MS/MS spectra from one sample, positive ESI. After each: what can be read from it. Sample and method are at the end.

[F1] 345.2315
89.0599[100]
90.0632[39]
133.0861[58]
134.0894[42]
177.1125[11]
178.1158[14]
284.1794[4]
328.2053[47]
Likely heptaethylene glycol, OCCOCCOCCOCCOCCOCCOCCO (C14H30O8, [M+NH4]+). What was isolated is the M+1 isotope of that ion. Confidence 0.89. Elutes at 199 s.

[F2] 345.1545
95.0856[6] [C7H11+]
101.0234[94] [C4H5O3+]
109.0650[7] [C7H9O+]
119.0341[21] [C4H7O4+]
155.0705[15] [C8H11O3+]
157.1013[7] [C12H13+]
159.1170[6] [C12H15+]
171.1169[8] [C13H15+]
173.0811[100] [C8H13O4+]
197.1327[6] [C15H17+]
211.1481[6]
225.1277[7]
239.1436[8]
245.1374[9]
253.1597[7]
271.1690[6]
281.1539[14]
285.1490[7]
299.1647[17]
327.1224[6]
327.1591[24]
327.1987[10]
Ion formula probably C16H25O8+. Confidence 0.81. Elutes at 435 s.

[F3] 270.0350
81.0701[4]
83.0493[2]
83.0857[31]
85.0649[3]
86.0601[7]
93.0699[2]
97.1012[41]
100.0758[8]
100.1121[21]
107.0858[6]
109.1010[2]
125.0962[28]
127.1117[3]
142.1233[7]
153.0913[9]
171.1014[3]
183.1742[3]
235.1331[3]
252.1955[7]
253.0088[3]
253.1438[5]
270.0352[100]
Candidate ion formulas, none certain: C12H13ClNO2S+, score 0.90. If right, neutral C12H12ClNO2S, [M+H]+. If C12H13ClNO2S+: peaks explained: 253.0088 C12H10ClO2S+, 107.0858 C8H11+, 100.0758 C5H10NO+, 93.0699 C7H9+, 86.0601 C4H8NO+, 85.0649 C5H9O+, 83.0857 C6H11+, 83.0493 C5H7O+, 81.0701 C6H9+. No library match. Elutes at 463 s.

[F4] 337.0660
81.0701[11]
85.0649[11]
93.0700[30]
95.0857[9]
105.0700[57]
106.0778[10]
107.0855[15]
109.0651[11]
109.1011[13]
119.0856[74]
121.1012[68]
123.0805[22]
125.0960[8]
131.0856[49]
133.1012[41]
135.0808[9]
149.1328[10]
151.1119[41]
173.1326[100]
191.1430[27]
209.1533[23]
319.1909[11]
Fragments with one fitting formula: 135.0808 C9H11O+, 133.1012 C10H13+, 131.0856 C10H11+, 125.0960 C8H13O+, 123.0805 C8H11O+, 121.1012 C9H13+, 119.0856 C9H11+, 109.1011 C8H13+, 109.0651 C7H9O+, 107.0855 C8H11+, 105.0700 C8H9+, 95.0857 C7H11+, 93.0700 C7H9+, 85.0649 C5H9O+, 81.0701 C6H9+. Candidate ion formulas, none certain: C14H18BrN4O+, score 0.08. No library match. Elutes at 526 s.

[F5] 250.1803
107.0857[1] [C8H11+]
115.0756[3] [C6H11O2+]
135.1167[1] [C10H15+]
145.0172[3]
151.0996[5] [C9H13NO+•]
161.0836[1]
163.0280[22]
176.1071[23] [C11H14NO+]
181.0386[8]
186.0441[8]
194.1178[19] [C11H16NO2+]
204.0545[2]
208.2052[2]
232.1722[3]
250.1803[100] [C15H24NO2+ precursor]
Ion C15H24NO2+, likely [M+H]+ of C15H23NO2; structure open. Confidence 0.80. Elutes at 573 s.

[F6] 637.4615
85.1013[23] [C6H13+]
86.1047[9]
87.0443[16] [C4H7O2+]
89.0598[100] [C4H9O2+]
90.0631[26]
91.0637[16]
121.0649[13] [C8H9O+]
133.0860[64] [C6H13O3+]
134.0894[25]
135.0910[14]
147.0806[11] [C10H11O+]
165.0911[10] [C10H13O2+]
177.1126[14] [C8H17O4+]
178.1161[10]
247.2053[10] [C17H27O+]
248.2089[16]
249.2131[10]
291.2322[13] [C19H31O2+]
292.2359[18]
293.2374[16]
620.4340[18]
637.4632[23] [C32H65N2O10+ precursor]
Ion formula probably C32H65N2O10+. This ion alone may not settle the call. Confidence 0.73. Elutes at 641 s.

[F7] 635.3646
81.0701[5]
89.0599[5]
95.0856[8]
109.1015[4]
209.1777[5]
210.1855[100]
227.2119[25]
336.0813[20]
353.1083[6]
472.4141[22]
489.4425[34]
Ion formula probably C31H55O13+. This ion alone may not settle the call. Much of the strong signal is not assigned to this ion. Elutes at 675 s.

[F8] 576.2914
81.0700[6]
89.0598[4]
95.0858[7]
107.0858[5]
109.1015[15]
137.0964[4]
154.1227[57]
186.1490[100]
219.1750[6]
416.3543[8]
Fragments with one fitting formula: 154.1227 C9H16NO+, 109.1015 C8H13+, 95.0858 C7H11+, 81.0700 C6H9+. Candidate ion formulas, none certain: C29H42N3O9+, score 0.44. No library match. Elutes at 680 s.

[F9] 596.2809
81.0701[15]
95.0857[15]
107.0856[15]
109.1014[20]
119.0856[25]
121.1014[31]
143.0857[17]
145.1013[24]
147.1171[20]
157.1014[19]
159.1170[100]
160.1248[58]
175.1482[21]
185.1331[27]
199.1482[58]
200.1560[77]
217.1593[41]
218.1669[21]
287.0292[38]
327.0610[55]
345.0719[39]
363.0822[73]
Fragments with one fitting formula: 159.1170 C12H15+, 157.1014 C12H13+, 147.1171 C11H15+, 145.1013 C11H13+, 143.0857 C11H11+, 121.1014 C9H13+, 119.0856 C9H11+, 109.1014 C8H13+, 107.0856 C8H11+, 95.0857 C7H11+, 81.0701 C6H9+. Candidate ion formulas, none certain: C28H42N3O11+, score 0.20. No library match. Elutes at 705 s.

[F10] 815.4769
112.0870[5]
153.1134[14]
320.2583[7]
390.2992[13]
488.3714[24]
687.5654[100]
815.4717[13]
Fragments with one fitting formula: 153.1134 C7H13N4+, 112.0870 C5H10N3+. No formula scored well. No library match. Elutes at 778 s.

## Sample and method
Source given for the study: environmental samples
MS platform: Q Exactive
Preparation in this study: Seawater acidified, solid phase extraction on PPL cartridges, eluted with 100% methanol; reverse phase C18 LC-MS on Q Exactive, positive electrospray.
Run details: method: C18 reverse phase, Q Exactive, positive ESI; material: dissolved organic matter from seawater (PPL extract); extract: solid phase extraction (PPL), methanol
Dataset: Lab ETNP 2017 and 2018
